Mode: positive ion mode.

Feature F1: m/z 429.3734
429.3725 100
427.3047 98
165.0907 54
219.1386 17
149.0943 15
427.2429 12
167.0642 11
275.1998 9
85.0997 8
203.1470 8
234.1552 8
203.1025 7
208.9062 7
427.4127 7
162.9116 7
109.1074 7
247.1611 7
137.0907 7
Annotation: The ion is C29H49O2+. A better scan would help confirm this. RT = 9.2 min

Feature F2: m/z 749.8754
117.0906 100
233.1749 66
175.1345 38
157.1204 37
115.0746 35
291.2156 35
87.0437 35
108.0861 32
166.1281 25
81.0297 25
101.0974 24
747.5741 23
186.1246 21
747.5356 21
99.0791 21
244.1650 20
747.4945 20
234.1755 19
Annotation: Low-mass fragments fit 117.0906 C6H13O2+, 87.0437 C4H7O2+. No confident formula. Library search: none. RT = 9.1 min

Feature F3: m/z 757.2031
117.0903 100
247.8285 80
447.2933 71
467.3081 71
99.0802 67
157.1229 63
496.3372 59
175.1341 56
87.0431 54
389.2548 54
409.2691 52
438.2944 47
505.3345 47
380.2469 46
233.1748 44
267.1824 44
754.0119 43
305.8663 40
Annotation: Low-mass fragments fit 99.0802 C6H11O+. No confident formula. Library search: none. RT = 9.1 min

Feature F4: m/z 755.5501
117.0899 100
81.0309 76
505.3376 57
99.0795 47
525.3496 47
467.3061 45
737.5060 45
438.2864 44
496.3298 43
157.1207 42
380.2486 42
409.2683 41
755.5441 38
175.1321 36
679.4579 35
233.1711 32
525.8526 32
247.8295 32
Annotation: No confident formula. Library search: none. RT = 9.2 min

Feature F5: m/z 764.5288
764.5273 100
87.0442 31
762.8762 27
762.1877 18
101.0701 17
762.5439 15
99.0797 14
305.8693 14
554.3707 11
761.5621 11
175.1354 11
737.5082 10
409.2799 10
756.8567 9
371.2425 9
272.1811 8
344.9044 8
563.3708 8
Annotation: Low-mass fragments fit 87.0442 C4H7O2+. No confident formula. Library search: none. RT = 9.0 min

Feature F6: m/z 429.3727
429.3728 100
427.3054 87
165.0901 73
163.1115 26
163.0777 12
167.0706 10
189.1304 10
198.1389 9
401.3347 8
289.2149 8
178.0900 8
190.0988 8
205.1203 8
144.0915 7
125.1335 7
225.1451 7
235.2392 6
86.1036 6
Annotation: Best ion formula, uncertain: C29H49O2+. RT = 9.2 min

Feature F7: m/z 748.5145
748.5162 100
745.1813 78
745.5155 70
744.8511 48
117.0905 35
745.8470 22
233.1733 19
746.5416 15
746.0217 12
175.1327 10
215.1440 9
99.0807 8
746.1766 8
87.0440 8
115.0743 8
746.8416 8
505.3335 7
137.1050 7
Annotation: Low-mass fragments fit 117.0905 C6H13O2+, 99.0807 C6H11O+, 87.0440 C4H7O2+. No confident formula. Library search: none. RT = 9.1 min

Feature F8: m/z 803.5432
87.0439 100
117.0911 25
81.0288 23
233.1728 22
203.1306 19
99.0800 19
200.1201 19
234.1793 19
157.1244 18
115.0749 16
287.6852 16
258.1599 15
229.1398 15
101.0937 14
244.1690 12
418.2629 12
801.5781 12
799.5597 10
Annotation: Best ion formula, uncertain: C48H76NaO8+. A better scan would help confirm this. RT = 9.0 min

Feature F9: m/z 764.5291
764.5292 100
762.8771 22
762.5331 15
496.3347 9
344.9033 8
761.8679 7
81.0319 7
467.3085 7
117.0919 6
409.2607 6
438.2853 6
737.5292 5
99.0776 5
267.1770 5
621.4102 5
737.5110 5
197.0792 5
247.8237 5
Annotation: No confident formula. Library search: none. RT = 9.1 min

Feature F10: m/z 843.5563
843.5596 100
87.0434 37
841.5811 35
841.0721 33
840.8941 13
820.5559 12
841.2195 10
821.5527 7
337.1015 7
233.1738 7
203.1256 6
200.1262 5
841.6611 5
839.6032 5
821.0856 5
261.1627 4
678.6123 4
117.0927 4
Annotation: Low-mass fragments fit 87.0434 C4H7O2+. No confident formula. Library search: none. RT = 9.2 min

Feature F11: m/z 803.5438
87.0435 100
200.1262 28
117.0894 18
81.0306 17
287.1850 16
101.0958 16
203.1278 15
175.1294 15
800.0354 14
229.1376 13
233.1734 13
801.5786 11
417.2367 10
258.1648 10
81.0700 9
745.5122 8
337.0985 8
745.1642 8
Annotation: Best ion formula, uncertain: C48H76NaO8+. A better scan would help confirm this. (p = 0.75). RT = 9.1 min.
Assigned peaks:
81.0306 C3H6NaO+
81.0700 C6H9+
87.0435 C4H7O2+
101.0958 C6H13O+
203.1278 C10H19O4+
287.1850 C15H27O5+

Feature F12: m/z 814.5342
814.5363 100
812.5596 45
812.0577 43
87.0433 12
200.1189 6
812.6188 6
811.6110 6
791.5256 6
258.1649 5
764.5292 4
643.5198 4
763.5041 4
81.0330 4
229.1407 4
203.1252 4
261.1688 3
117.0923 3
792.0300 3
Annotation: Low-mass fragments fit 81.0330 C5H5O+. No confident formula. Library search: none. RT = 9.0 min

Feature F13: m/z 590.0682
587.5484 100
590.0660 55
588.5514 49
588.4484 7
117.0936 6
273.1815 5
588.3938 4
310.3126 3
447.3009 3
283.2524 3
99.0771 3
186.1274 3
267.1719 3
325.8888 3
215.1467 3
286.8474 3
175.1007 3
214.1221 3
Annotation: Reads as inorganic or metal-containing ion. (p = 0.80). RT = 9.1 min

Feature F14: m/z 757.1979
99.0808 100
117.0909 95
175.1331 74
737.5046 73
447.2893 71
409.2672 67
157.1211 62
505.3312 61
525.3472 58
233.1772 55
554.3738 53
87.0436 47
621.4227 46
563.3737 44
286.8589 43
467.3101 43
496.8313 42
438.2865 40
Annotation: Low-mass fragments fit 117.0909 C6H13O2+, 99.0808 C6H11O+, 87.0436 C4H7O2+. No confident formula. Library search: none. RT = 9.2 min

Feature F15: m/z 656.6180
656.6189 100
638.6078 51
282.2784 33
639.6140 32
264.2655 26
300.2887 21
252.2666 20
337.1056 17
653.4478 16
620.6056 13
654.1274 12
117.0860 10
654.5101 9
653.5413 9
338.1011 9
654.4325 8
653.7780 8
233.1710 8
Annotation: Likely formula C40H81NO5 ([M+H]+, ion C40H82NO5+). RT = 9.0 min

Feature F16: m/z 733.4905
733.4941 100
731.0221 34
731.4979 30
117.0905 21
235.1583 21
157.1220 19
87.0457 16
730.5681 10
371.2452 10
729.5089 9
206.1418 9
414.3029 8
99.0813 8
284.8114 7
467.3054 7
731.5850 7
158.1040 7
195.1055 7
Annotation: Low-mass fragments fit 157.1220 C9H17O2+. No confident formula. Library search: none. RT = 9.1 min

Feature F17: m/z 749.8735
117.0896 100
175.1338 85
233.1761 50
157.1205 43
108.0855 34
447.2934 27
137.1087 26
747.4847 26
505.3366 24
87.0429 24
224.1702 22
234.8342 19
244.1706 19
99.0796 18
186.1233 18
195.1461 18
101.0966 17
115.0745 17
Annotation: Low-mass fragments fit 101.0966 C6H13O+. No confident formula. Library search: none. RT = 9.2 min

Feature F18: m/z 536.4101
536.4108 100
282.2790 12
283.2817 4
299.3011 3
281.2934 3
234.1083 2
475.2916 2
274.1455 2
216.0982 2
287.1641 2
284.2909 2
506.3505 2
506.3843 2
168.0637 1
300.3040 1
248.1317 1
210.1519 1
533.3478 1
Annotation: Best ion formula, uncertain: C35H54NO3+. RT = 9.2 min

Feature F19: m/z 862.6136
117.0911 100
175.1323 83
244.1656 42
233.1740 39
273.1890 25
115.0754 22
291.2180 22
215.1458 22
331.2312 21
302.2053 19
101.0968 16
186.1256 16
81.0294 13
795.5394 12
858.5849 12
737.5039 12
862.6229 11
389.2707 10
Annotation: Low-mass fragments fit 117.0911 C6H13O2+, 115.0754 C6H11O2+. No confident formula. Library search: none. RT = 9.1 min

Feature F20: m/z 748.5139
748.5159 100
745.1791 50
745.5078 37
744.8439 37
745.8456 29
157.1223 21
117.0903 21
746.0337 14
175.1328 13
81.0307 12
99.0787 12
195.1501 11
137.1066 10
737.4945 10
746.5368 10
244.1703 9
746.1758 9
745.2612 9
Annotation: Low-mass fragments fit 157.1223 C9H17O2+. No confident formula. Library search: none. RT = 9.1 min

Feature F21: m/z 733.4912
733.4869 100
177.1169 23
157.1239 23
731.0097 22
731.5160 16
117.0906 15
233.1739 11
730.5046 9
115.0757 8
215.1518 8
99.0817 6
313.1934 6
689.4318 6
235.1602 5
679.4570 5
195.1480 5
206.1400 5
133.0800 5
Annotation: Low-mass fragments fit 117.0906 C6H13O2+, 115.0757 C6H11O2+. No confident formula. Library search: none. RT = 9.1 min

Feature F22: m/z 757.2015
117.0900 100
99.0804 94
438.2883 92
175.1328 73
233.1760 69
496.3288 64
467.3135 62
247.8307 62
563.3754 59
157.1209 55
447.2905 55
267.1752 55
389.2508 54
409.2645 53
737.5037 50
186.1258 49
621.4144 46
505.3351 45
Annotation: Low-mass fragments fit 99.0804 C6H11O+. No confident formula. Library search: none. RT = 9.2 min

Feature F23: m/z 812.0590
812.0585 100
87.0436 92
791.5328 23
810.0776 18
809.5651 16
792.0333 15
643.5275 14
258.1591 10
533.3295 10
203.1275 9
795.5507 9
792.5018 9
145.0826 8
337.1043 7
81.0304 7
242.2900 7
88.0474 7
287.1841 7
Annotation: Low-mass fragments fit 87.0436 C4H7O2+. No confident formula. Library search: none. RT = 9.0 min

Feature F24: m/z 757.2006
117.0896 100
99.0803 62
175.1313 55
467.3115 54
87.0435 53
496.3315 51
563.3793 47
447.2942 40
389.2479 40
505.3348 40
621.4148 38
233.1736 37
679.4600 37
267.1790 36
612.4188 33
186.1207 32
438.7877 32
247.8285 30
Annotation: Low-mass fragments fit 99.0803 C6H11O+, 87.0435 C4H7O2+. No confident formula. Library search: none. RT = 9.2 min

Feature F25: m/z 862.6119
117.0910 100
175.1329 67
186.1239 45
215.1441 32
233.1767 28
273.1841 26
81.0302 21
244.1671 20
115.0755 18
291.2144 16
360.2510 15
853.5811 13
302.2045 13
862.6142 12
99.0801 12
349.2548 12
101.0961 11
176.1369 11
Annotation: Low-mass fragments fit 117.0910 C6H13O2+, 115.0755 C6H11O2+, 101.0961 C6H13O+, 99.0801 C6H11O+. No confident formula. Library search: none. RT = 9.1 min

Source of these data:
Sample origin: Homo sapiens
Mass spectrometer: maXis
Preparation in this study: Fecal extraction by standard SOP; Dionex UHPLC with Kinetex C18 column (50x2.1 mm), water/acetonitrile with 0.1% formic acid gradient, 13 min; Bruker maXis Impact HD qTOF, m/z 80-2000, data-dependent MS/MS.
Run details: material: feces
Study: Danone fermentation study
